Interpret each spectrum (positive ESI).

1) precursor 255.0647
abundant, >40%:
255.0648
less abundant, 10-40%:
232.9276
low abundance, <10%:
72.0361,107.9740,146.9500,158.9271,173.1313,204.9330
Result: Best ion formula, uncertain: C15H11O4+. A better scan would help confirm this. RT = 3.8 min

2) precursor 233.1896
abundant, >40%:
233.1895 [C16H25O+ precursor]
less abundant, 10-40%:
217.1587 [C15H21O+ loss of CH4]
low abundance, <10%:
57.0701 [C4H9+]
Result: C16H25O+; most likely C16H24O as [M+H]+. No structure assigned. (p = 0.91). RT = 4.5 min.
Chance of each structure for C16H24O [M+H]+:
  8% 1-(3,5-ditert-butylphenyl)ethanone, CC(=O)c1cc(C(C)(C)C)cc(C(C)(C)C)c1
  8% 2,6-ditert-butyl-4-ethenylphenol, C=Cc1cc(C(C)(C)C)c(O)c(C(C)(C)C)c1
  84% not listed

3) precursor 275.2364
abundant, >40%:
97.0646 [C6H9O+],275.2363 [C19H31O+ precursor]
less abundant, 10-40%:
71.8930,81.0695 [C6H9+],121.1020 [C9H13+],161.1332 [C12H17+],215.1799 [C16H23+ loss of C3H8O],257.1919
Result: Best ion formula, uncertain: C19H31O+. (p = 0.90). RT = 5.3 min.
Chance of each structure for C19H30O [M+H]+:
  16% CC1CCC2C(CCC3C2CCC2(C)CC(=O)CC32)C1
  12% CC12CCC3C(CCC4CCCCC43C)C1CC(=O)C2
  12% CCC1C2CCC3=CC(=O)CCC3C2CCC1(C)CC
  11% CCC1(C)CCC2C(CCC3=CC(=O)CCC32C)C1C
  49% not listed

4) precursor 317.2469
abundant, >40%:
281.2248,317.2462 [C21H33O2+ precursor]
less abundant, 10-40%:
81.0702 [C6H9+],95.0856 [C7H11+],107.0857 [C8H11+],111.0804 [C7H11O+],121.1013 [C9H13+],137.0963 [C9H13O+],145.1015 [C11H13+],147.1167 [C11H15+],159.1169 [C12H15+],187.1485 [C14H19+],201.1640 [C15H21+],299.2364 [C21H31O+ loss of H2O]
low abundance, <10%:
99.0806 [C6H11O+],135.1170 [C10H15+],161.1329 [C12H17+],185.1329 [C14H17+]
Result: C21H33O2+; most likely C21H32O2 as [M+H]+. No structure assigned. Class: Steroids and steroid derivatives. (p = 0.82). RT = 6.1 min.
Chance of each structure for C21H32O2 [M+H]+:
  36% 5beta-pregnan-3,20-dione, CC(=O)C1CCC2C3CCC4CC(=O)CCC4(C)C3CCC12C
  11% CC1=C2CC(O)CCC2(C)C2CCC3(C)C(=O)C(C)CC3C2C1
  5% CC1=C2CCC3C(CCC4(C)C3CCC4(C)O)C2(C)CCC1=O
  4% Aglawone, CC=C1C(=O)CC2C3CCC4CC(O)CCC4(C)C3CCC12C
  4% CC(=O)C1(C)CCC2C3CCC4CC(O)CCC45C(CC21C)C35
  40% not listed

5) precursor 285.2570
abundant, >40%:
285.2570 [C21H33+ precursor]
less abundant, 10-40%:
81.0698 [C6H9+],95.0853 [C7H11+],109.1010 [C8H13+],121.1012 [C9H13+],123.1166 [C9H15+],135.1165 [C10H15+],147.1169 [C11H15+],149.1323 [C11H17+],161.1322 [C12H17+],163.1478 [C12H19+],175.1477 [C13H19+],189.1640 [C14H21+ loss of C7H12],203.1788 [C15H23+ loss of C6H10]
low abundance, <10%:
67.0546 [C5H7+],83.0855 [C6H11+],93.0696 [C7H9+],107.0851 [C8H11+]
Result: Likely pregnanediol, CC(O)C1CCC2C3CCC4CC(O)CCC4(C)C3CCC12C or a close isomer (C21H36O2, [M+H-2H2O]+). (p = 0.71). RT = 6.3 min.
Chance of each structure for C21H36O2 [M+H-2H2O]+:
  26% pregnanediol, CC(O)C1CCC2C3CCC4CC(O)CCC4(C)C3CCC12C
  74% not listed

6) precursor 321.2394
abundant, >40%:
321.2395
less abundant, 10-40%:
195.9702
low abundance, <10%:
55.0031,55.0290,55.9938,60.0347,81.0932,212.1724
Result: Best ion formula, uncertain: C18H34NaO3+. Another ion of the same compound would help confirm this. RT = 7.2 min

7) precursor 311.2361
abundant, >40%:
311.2364 [C22H31O+ precursor]
less abundant, 10-40%:
293.2253 [C22H29+ loss of H2O]
low abundance, <10%:
70.8809,82.9662,90.9298,187.1120 [C13H15O+],209.0743,211.2000,223.1487 [C17H19+ loss of C5H12O]
Result: Best ion formula, uncertain: C22H31O+. (p = 0.83). RT = 7.7 min.
Chance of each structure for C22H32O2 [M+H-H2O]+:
  9% CC12CCC(O)CC1CCC1C2CCC23CC=CC(=O)C2CCC13
  3% CC12CCC(O)CC1CCC1C2CCC23C=CC(=O)CC2CCC13
  88% not listed

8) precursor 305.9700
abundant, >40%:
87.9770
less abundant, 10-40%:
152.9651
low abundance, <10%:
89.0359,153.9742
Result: Reads as inorganic or metal-containing ion. (p = 0.65). RT = 11.5 min

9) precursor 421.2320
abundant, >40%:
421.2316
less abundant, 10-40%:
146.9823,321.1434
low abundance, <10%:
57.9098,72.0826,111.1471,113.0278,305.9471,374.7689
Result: [M+Na]+ of C18H39O7P; best candidate, uncertain: Tri(butoxyethyl)phosphate, CCCCOCCOP(=O)(OCCOCCCC)OCCOCCCC. RT = 11.6 min

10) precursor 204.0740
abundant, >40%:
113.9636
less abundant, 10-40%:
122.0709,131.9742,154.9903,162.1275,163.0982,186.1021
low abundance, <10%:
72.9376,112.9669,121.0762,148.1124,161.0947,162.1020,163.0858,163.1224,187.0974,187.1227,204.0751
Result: Best ion formula, uncertain: C8H11N3NaO2+. Another ion of the same compound would help confirm this. RT = 11.8 min

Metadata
Source: Rattus
MS platform: Q Exactive
Preparation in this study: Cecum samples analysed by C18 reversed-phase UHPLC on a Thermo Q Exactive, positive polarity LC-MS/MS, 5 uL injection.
Material: cecum
Method: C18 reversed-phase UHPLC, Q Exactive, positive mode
Dataset: SEED - Rat Cecum
Keywords: SEED, CMI, rat, cecum
MassIVE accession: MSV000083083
